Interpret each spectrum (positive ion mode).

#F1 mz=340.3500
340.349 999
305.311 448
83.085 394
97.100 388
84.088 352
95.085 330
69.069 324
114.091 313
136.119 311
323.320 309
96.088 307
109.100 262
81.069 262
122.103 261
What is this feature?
Low-mass fragments fit 114.091 C6H12NO+, 95.085 C7H11+, 83.085 C6H11+, 69.069 C5H9+. Eluted at 1330 s.

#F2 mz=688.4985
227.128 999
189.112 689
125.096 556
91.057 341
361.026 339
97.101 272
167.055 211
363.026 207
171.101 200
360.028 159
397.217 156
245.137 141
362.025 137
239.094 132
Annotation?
Tentative composition C37H70NO10+. Eluted at 1309 s.

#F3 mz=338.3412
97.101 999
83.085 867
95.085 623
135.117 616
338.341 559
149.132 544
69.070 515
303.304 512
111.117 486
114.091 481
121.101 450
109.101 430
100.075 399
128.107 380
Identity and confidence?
Likely formula C22H43NO ([M+H]+, ion C22H44NO+). Class: Fatty Acyls. Eluted at 1337 s.

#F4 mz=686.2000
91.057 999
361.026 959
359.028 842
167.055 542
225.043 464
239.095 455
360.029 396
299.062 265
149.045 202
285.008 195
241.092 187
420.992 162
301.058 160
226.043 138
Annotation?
Unknown. Eluted at 1312 s.

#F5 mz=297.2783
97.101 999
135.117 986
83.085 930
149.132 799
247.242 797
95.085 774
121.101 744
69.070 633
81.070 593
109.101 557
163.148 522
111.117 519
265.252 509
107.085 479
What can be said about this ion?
Tentatively the lipid FA 18:1 methyl ester (C19H36O2, [M+H]+). Eluted at 1305 s.

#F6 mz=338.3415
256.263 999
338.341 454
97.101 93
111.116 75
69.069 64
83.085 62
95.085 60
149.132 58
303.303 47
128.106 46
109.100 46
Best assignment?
Composition C22H44NO+; not identified further. Eluted at 1326 s.
Candidates for C22H43NO [M+H]+, with the chance of each: 11% N-cyclohexylhexadecanamide, CCCCCCCCCCCCCCCC(=O)NC1CCCCC1; 89% not listed

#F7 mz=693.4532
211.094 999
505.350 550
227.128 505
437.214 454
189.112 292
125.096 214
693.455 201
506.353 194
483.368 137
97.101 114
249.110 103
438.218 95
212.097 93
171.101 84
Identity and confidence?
Tentative composition C37H66NaO10+. Eluted at 1308 s.

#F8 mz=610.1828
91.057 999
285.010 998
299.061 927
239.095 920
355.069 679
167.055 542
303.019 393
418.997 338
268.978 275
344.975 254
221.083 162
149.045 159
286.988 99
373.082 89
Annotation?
Reads as siloxane background ion. Eluted at 1353 s.

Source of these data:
Source given for the study: environmental samples
Instrument: Q Exactive
Study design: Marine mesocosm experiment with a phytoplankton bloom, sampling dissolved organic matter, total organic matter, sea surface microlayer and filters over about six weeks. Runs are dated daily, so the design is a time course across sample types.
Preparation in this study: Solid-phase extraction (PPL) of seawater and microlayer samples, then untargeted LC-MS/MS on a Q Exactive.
Extract: solid-phase extraction (PPL)
Material: dissolved organic matter
Setting: seaspray mesocosm
Study: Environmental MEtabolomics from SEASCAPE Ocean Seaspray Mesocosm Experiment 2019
